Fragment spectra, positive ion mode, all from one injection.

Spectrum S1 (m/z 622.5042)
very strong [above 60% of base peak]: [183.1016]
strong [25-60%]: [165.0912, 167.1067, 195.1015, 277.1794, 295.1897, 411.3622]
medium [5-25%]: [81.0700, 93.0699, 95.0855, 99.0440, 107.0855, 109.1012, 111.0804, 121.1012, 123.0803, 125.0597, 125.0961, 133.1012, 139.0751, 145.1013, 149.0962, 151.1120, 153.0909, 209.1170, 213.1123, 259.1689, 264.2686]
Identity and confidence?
Candidate ion formulas, none certain: C37H68NO6+ 0.70. The first would be C37H64O6 as [M+NH4]+. Assuming C37H68NO6+: assigned ions: 295.1897 C17H27O4+, 277.1794 C17H25O3+, 264.2686 C18H34N+, 259.1689 C17H23O2+, 213.1123 C11H17O4+, 209.1170 C12H17O3+, 195.1015 C11H15O3+, 183.1016 C10H15O3+, 167.1067 C10H15O2+, 165.0912 C10H13O2+, 153.0909 C9H13O2+, 151.1120 C10H15O+, 145.1013 C11H13+, 139.0751 C8H11O2+, 125.0597 C7H9O2+, 111.0804 C7H11O+, 109.1012 C8H13+, 107.0855 C8H11+, 99.0440 C5H7O2+, 95.0855 C7H11+, 93.0699 C7H9+, 81.0700 C6H9+. Eluted at 6.6 min.

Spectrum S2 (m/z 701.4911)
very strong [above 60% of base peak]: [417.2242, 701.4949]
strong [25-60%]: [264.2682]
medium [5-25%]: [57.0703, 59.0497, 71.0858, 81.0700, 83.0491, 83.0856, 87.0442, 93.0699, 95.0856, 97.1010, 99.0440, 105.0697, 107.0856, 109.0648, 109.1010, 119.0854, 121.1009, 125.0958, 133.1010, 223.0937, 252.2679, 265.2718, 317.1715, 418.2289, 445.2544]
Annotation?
Fragments with one fitting formula: 119.0854 C9H11+, 109.1010 C8H13+, 107.0856 C8H11+, 105.0697 C8H9+, 97.1010 C7H13+, 95.0856 C7H11+, 93.0699 C7H9+, 87.0442 C4H7O2+, 83.0856 C6H11+, 81.0700 C6H9+, 71.0858 C5H11+, 59.0497 C3H7O+, 57.0703 C4H9+. Eluted at 6.7 min.

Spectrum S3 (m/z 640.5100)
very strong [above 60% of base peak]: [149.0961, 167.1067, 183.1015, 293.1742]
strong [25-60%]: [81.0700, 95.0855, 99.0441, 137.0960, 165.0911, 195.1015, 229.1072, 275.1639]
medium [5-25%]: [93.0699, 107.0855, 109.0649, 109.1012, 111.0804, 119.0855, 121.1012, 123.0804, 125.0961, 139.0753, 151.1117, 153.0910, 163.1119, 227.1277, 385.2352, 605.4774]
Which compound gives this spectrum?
Tentative composition C37H70NO7+. This scan alone may not settle the call. Eluted at 6.7 min.
Assigned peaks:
- 81.0700: C6H9+
- 93.0699: C7H9+
- 95.0855: C7H11+
- 99.0441: C5H7O2+
- 107.0855: C8H11+
- 109.0649: C7H9O+
- 109.1012: C8H13+
- 111.0804: C7H11O+
- 119.0855: C9H11+
- 137.0960: C9H13O+
- 139.0753: C8H11O2+
- 151.1117: C10H15O+
- 153.0910: C9H13O2+
- 163.1119: C11H15O+
- 165.0911: C10H13O2+
- 167.1067: C10H15O2+
- 183.1015: C10H15O3+
- 195.1015: C11H15O3+
- 227.1277: C12H19O4+
- 229.1072: C11H17O5+
- 275.1639: C17H23O3+
- 293.1742: C17H25O4+
- 605.4774: C37H65O6+ loss of H2O + NH3

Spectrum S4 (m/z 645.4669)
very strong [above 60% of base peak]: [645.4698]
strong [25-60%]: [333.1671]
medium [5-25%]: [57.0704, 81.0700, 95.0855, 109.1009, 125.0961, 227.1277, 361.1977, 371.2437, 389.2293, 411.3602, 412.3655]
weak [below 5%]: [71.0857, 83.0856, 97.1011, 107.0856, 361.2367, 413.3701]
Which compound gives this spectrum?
Ion C37H66NaO7+, likely [M+Na]+ of C37H66O7; structure open. This scan alone may not settle the call. Eluted at 6.7 min.
Assigned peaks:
- 57.0704: C4H9+
- 71.0857: C5H11+
- 81.0700: C6H9+
- 83.0856: C6H11+
- 95.0855: C7H11+
- 97.1011: C7H13+
- 107.0856: C8H11+
- 109.1009: C8H13+
- 227.1277: C12H19O4+
- 333.1671: C17H26NaO5+
- 361.1977: C19H30NaO5+
- 371.2437: C20H35O6+
- 389.2293: C21H34NaO5+
- 645.4698: C37H66NaO7+ precursor

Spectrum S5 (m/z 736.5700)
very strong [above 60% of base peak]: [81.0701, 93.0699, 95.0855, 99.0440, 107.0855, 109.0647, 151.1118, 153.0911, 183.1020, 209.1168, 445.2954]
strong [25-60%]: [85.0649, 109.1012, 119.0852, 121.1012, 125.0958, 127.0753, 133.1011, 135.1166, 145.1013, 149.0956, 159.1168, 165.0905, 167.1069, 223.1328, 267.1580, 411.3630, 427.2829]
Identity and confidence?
Candidate ion formulas, none certain: C43H78NO8+ 0.63. The first would be C43H77NO8 as [M+H]+. Assuming C43H78NO8+: peaks explained: 411.3630 C29H47O+, 267.1580 C15H23O4+, 223.1328 C13H19O3+, 209.1168 C12H17O3+, 183.1020 C10H15O3+, 167.1069 C10H15O2+, 165.0905 C10H13O2+, 159.1168 C12H15+, 153.0911 C9H13O2+, 151.1118 C10H15O+, 145.1013 C11H13+, 127.0753 C7H11O2+, 119.0852 C9H11+, 109.1012 C8H13+, 109.0647 C7H9O+, 107.0855 C8H11+, 99.0440 C5H7O2+, 95.0855 C7H11+, 93.0699 C7H9+, 85.0649 C5H9O+, 81.0701 C6H9+. Eluted at 6.7 min.

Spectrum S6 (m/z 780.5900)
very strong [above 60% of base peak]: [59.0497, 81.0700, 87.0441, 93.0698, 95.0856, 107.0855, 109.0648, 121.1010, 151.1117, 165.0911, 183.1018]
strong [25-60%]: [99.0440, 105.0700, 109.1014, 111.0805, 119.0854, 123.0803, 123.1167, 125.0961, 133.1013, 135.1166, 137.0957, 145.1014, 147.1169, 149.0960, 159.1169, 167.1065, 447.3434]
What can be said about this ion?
Fragments with one fitting formula: 159.1169 C12H15+, 147.1169 C11H15+, 145.1014 C11H13+, 123.1167 C9H15+, 119.0854 C9H11+, 109.1014 C8H13+, 107.0855 C8H11+, 105.0700 C8H9+, 95.0856 C7H11+, 93.0698 C7H9+, 87.0441 C4H7O2+, 81.0700 C6H9+, 59.0497 C3H7O+. Eluted at 6.8 min.

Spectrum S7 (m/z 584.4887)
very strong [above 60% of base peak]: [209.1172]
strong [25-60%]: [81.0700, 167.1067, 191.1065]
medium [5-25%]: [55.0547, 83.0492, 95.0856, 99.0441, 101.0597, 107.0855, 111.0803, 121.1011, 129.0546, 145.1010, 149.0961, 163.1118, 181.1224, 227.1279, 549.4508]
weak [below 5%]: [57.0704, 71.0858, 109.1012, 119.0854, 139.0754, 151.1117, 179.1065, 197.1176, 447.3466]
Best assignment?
Candidate ion formulas, none certain: C34H66NO6+ 0.69. The first would be C34H62O6 as [M+NH4]+. Assuming C34H66NO6+: main product ions: 549.4508 C34H61O5+, 227.1279 C12H19O4+, 209.1172 C12H17O3+, 197.1176 C11H17O3+, 191.1065 C12H15O2+, 181.1224 C11H17O2+, 179.1065 C11H15O2+, 167.1067 C10H15O2+, 163.1118 C11H15O+, 151.1117 C10H15O+, 145.1010 C11H13+, 139.0754 C8H11O2+, 129.0546 C6H9O3+, 119.0854 C9H11+, 111.0803 C7H11O+, 109.1012 C8H13+, 107.0855 C8H11+, 101.0597 C5H9O2+, 99.0441 C5H7O2+, 95.0856 C7H11+, 83.0492 C5H7O+, 81.0700 C6H9+, 71.0858 C5H11+, 57.0704 C4H9+, 55.0547 C4H7+. Losses from the precursor: H2O + NH3 to 549.4508. Eluted at 6.8 min.

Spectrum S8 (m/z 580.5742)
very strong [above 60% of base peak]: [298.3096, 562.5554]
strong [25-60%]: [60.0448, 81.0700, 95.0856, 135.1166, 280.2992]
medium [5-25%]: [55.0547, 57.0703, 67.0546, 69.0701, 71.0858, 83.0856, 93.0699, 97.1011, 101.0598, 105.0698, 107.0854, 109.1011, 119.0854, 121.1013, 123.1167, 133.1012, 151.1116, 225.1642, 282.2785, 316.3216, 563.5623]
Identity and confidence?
Fragments with one fitting formula: 123.1167 C9H15+, 119.0854 C9H11+, 109.1011 C8H13+, 107.0854 C8H11+, 105.0698 C8H9+, 97.1011 C7H13+, 95.0856 C7H11+, 93.0699 C7H9+, 83.0856 C6H11+, 81.0700 C6H9+, 71.0858 C5H11+, 69.0701 C5H9+, 67.0546 C5H7+, 60.0448 C2H6NO+, 57.0703 C4H9+, 55.0547 C4H7+. Eluted at 6.8 min.

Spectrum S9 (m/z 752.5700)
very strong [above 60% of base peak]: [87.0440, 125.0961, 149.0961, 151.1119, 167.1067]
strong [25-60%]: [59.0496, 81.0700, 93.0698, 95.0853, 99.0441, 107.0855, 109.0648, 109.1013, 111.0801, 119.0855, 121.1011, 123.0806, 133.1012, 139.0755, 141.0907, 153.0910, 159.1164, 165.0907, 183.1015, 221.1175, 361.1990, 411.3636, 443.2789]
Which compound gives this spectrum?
Candidate ion formulas, none certain: C43H78NO9+ 0.14. Fragments with one fitting formula: 159.1164 C12H15+, 119.0855 C9H11+, 109.1013 C8H13+, 107.0855 C8H11+, 95.0853 C7H11+, 93.0698 C7H9+, 87.0440 C4H7O2+, 81.0700 C6H9+, 59.0496 C3H7O+. Eluted at 6.8 min.

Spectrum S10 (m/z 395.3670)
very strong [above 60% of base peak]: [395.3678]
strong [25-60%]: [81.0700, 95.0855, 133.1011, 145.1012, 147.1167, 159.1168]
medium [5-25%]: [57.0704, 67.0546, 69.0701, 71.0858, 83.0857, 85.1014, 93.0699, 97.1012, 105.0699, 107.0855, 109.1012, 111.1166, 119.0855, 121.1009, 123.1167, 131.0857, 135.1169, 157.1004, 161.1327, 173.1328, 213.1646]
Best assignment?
Ion C29H47+, likely [M+H-2H2O]+ of C29H50O2; structure open. Class: Steroids and steroid derivatives. Eluted at 6.8 min.
Assigned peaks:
- 57.0704: C4H9+
- 67.0546: C5H7+
- 69.0701: C5H9+
- 71.0858: C5H11+
- 81.0700: C6H9+
- 83.0857: C6H11+
- 85.1014: C6H13+
- 93.0699: C7H9+
- 95.0855: C7H11+
- 97.1012: C7H13+
- 105.0699: C8H9+
- 107.0855: C8H11+
- 109.1012: C8H13+
- 111.1166: C8H15+
- 119.0855: C9H11+
- 123.1167: C9H15+
- 131.0857: C10H11+
- 145.1012: C11H13+
- 147.1167: C11H15+
- 157.1004: C12H13+
- 159.1168: C12H15+
- 161.1327: C12H17+
- 173.1328: C13H17+
- 213.1646: C16H21+
- 395.3678: C29H47+ precursor

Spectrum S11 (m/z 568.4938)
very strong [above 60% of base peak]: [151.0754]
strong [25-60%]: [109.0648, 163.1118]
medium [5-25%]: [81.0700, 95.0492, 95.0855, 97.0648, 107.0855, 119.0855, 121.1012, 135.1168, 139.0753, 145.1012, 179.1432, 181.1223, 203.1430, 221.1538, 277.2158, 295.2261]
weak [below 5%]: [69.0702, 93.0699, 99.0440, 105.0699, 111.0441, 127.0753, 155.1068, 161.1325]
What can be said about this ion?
Candidate ion formulas, none certain: C34H66NO5+ 0.76. The first would be C34H62O5 as [M+NH4]+. Assuming C34H66NO5+: fragments: 295.2261 C18H31O3+, 277.2158 C18H29O2+, 221.1538 C14H21O2+, 203.1430 C14H19O+, 181.1223 C11H17O2+, 179.1432 C12H19O+, 163.1118 C11H15O+, 161.1325 C12H17+, 155.1068 C9H15O2+, 151.0754 C9H11O2+, 145.1012 C11H13+, 139.0753 C8H11O2+, 127.0753 C7H11O2+, 119.0855 C9H11+, 111.0441 C6H7O2+, 109.0648 C7H9O+, 107.0855 C8H11+, 105.0699 C8H9+, 99.0440 C5H7O2+, 97.0648 C6H9O+, 95.0855 C7H11+, 95.0492 C6H7O+, 93.0699 C7H9+, 81.0700 C6H9+, 69.0702 C5H9+. Eluted at 6.8 min.

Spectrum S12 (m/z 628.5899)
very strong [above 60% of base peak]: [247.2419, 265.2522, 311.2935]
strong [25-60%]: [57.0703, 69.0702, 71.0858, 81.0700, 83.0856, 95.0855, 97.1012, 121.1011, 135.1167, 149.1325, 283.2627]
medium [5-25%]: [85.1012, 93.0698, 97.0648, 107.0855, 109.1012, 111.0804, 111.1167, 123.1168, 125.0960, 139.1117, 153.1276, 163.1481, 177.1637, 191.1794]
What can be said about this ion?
Tentatively (18-ethoxy-18-oxooctadecan-7-yl) 12-hydroxyoctadecanoate, CCCCCCC(O)CCCCCCCCCCC(=O)OC(CCCCCC)CCCCCCCCCCC(=O)OCC or a related isomer (C38H74O5, [M+NH4]+). Eluted at 6.8 min.
Assigned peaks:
- 57.0703: C4H9+
- 69.0702: C5H9+
- 71.0858: C5H11+
- 81.0700: C6H9+
- 83.0856: C6H11+
- 85.1012: C6H13+
- 93.0698: C7H9+
- 95.0855: C7H11+
- 97.0648: C6H9O+
- 97.1012: C7H13+
- 107.0855: C8H11+
- 109.1012: C8H13+
- 111.0804: C7H11O+
- 111.1167: C8H15+
- 123.1168: C9H15+
- 139.1117: C9H15O+
- 149.1325: C11H17+
- 153.1276: C10H17O+
- 163.1481: C12H19+
- 177.1637: C13H21+
- 191.1794: C14H23+
- 247.2419: C18H31+
- 265.2522: C18H33O+
- 283.2627: C18H35O2+
- 311.2935: C20H39O2+
Ranked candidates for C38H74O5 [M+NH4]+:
- 22% (18-ethoxy-18-oxooctadecan-7-yl) 12-hydroxyoctadecanoate, CCCCCCC(O)CCCCCCCCCCC(=O)OC(CCCCCC)CCCCCCCCCCC(=O)OCC
- 78% other

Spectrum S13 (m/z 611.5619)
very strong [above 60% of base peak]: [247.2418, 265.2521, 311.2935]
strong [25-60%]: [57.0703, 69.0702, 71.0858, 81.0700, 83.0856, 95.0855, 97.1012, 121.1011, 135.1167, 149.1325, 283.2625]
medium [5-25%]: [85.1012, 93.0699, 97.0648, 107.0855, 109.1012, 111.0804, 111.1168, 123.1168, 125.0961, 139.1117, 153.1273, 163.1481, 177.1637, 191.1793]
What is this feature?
Tentative composition C38H75O5+. Eluted at 6.9 min.
Assigned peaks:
- 57.0703: C4H9+
- 69.0702: C5H9+
- 71.0858: C5H11+
- 81.0700: C6H9+
- 83.0856: C6H11+
- 85.1012: C6H13+
- 93.0699: C7H9+
- 95.0855: C7H11+
- 97.0648: C6H9O+
- 97.1012: C7H13+
- 107.0855: C8H11+
- 109.1012: C8H13+
- 111.0804: C7H11O+
- 111.1168: C8H15+
- 123.1168: C9H15+
- 139.1117: C9H15O+
- 149.1325: C11H17+
- 153.1273: C10H17O+
- 163.1481: C12H19+
- 177.1637: C13H21+
- 191.1793: C14H23+
- 247.2418: C18H31+
- 265.2521: C18H33O+
- 283.2625: C18H35O2+
- 311.2935: C20H39O2+

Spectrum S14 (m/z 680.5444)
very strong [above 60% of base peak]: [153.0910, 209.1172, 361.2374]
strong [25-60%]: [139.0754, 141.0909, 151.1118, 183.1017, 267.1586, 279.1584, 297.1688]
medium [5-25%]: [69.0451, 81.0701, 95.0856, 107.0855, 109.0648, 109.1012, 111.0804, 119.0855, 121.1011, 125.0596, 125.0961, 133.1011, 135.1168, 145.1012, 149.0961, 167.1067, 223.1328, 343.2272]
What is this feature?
Candidate ion formulas, none certain: C40H74NO7+ 0.62. The first would be C40H73NO7 as [M+H]+. Assuming C40H74NO7+: fragments: 361.2374 C22H33O4+, 343.2272 C22H31O3+, 297.1688 C16H25O5+, 279.1584 C16H23O4+, 267.1586 C15H23O4+, 223.1328 C13H19O3+, 209.1172 C12H17O3+, 183.1017 C10H15O3+, 167.1067 C10H15O2+, 153.0910 C9H13O2+, 151.1118 C10H15O+, 145.1012 C11H13+, 141.0909 C8H13O2+, 139.0754 C8H11O2+, 125.0596 C7H9O2+, 119.0855 C9H11+, 111.0804 C7H11O+, 109.1012 C8H13+, 109.0648 C7H9O+, 107.0855 C8H11+, 95.0856 C7H11+, 81.0701 C6H9+. Eluted at 6.9 min.

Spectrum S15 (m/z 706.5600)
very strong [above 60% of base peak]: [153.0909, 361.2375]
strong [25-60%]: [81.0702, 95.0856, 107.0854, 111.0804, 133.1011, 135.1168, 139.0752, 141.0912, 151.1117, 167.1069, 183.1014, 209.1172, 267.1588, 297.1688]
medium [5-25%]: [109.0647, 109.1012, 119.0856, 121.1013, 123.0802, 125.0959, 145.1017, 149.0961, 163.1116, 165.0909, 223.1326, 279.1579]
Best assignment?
Tentative composition C42H76NO7+. This ion alone may not settle the call. Eluted at 6.9 min.
Assigned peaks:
- 81.0702: C6H9+
- 95.0856: C7H11+
- 107.0854: C8H11+
- 109.0647: C7H9O+
- 109.1012: C8H13+
- 111.0804: C7H11O+
- 119.0856: C9H11+
- 139.0752: C8H11O2+
- 141.0912: C8H13O2+
- 145.1017: C11H13+
- 151.1117: C10H15O+
- 153.0909: C9H13O2+
- 163.1116: C11H15O+
- 165.0909: C10H13O2+
- 167.1069: C10H15O2+
- 183.1014: C10H15O3+
- 209.1172: C12H17O3+
- 223.1326: C13H19O3+
- 267.1588: C15H23O4+
- 279.1579: C16H23O4+
- 297.1688: C16H25O5+
- 361.2375: C22H33O4+

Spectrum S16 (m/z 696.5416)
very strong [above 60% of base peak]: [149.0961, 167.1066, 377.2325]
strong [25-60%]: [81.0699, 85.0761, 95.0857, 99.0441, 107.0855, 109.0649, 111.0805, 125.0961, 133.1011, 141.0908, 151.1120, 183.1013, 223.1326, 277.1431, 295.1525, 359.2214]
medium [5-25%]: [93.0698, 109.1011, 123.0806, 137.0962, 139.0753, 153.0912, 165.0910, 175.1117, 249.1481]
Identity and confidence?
Candidate ion formulas, none certain: C40H74NO8+ 0.55. The first would be C40H73NO8 as [M+H]+. Assuming C40H74NO8+: fragments: 377.2325 C22H33O5+, 359.2214 C22H31O4+, 295.1525 C16H23O5+, 277.1431 C16H21O4+, 249.1481 C15H21O3+, 223.1326 C13H19O3+, 183.1013 C10H15O3+, 175.1117 C12H15O+, 167.1066 C10H15O2+, 165.0910 C10H13O2+, 153.0912 C9H13O2+, 151.1120 C10H15O+, 141.0908 C8H13O2+, 139.0753 C8H11O2+, 137.0962 C9H13O+, 111.0805 C7H11O+, 109.1011 C8H13+, 109.0649 C7H9O+, 107.0855 C8H11+, 99.0441 C5H7O2+, 95.0857 C7H11+, 93.0698 C7H9+, 81.0699 C6H9+. Eluted at 6.9 min.

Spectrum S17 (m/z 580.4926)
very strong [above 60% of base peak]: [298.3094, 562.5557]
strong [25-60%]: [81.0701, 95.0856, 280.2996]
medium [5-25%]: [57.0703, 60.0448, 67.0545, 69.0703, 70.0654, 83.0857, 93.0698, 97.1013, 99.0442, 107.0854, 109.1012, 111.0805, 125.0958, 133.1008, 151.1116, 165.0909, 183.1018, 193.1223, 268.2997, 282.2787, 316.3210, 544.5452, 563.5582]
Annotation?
Tentative composition C35H66NO5+. Eluted at 6.9 min.
Assigned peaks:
- 57.0703: C4H9+
- 67.0545: C5H7+
- 69.0703: C5H9+
- 81.0701: C6H9+
- 83.0857: C6H11+
- 93.0698: C7H9+
- 95.0856: C7H11+
- 97.1013: C7H13+
- 99.0442: C5H7O2+
- 107.0854: C8H11+
- 109.1012: C8H13+
- 111.0805: C7H11O+
- 151.1116: C10H15O+
- 165.0909: C10H13O2+
- 183.1018: C10H15O3+
- 193.1223: C12H17O2+
- 268.2997: C18H38N+
- 280.2996: C19H38N+
- 282.2787: C18H36NO+
- 298.3094: C19H40NO+
- 316.3210: C19H42NO2+

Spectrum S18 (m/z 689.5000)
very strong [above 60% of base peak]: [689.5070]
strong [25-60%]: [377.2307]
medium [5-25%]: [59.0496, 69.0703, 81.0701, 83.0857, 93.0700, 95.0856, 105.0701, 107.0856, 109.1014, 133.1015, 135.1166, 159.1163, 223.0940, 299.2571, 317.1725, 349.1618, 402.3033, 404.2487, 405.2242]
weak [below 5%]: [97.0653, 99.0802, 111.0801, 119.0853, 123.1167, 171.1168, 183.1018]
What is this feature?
Fragments with one fitting formula: 171.1168 C13H15+, 159.1163 C12H15+, 123.1167 C9H15+, 119.0853 C9H11+, 109.1014 C8H13+, 107.0856 C8H11+, 105.0701 C8H9+, 97.0653 C6H9O+, 95.0856 C7H11+, 93.0700 C7H9+, 83.0857 C6H11+, 81.0701 C6H9+, 69.0703 C5H9+, 59.0496 C3H7O+. Eluted at 7.0 min.

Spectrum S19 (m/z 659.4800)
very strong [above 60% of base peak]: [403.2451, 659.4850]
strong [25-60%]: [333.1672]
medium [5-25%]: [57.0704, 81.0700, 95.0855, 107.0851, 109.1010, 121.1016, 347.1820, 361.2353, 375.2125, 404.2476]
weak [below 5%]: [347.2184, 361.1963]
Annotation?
Tentative composition C38H68NaO7+. This ion alone may not settle the call. Eluted at 7.0 min.
Assigned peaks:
- 57.0704: C4H9+
- 81.0700: C6H9+
- 95.0855: C7H11+
- 107.0851: C8H11+
- 109.1010: C8H13+
- 333.1672: C17H26NaO5+
- 347.1820: C18H28NaO5+
- 347.2184: C19H32NaO4+
- 375.2125: C20H32NaO5+
- 403.2451: C22H36NaO5+
- 659.4850: C38H68NaO7+ precursor

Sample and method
Organism: Homo sapiens
MS platform: Q Exactive
Study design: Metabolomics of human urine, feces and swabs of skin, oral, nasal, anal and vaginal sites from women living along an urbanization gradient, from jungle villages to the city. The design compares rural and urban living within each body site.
This injection: method: C18 positive ESI, Q Exactive; clinical group: healthy; material: feces; extract: ethanol-water (9:1)
Dataset: Amerindians UrbanizationGradient
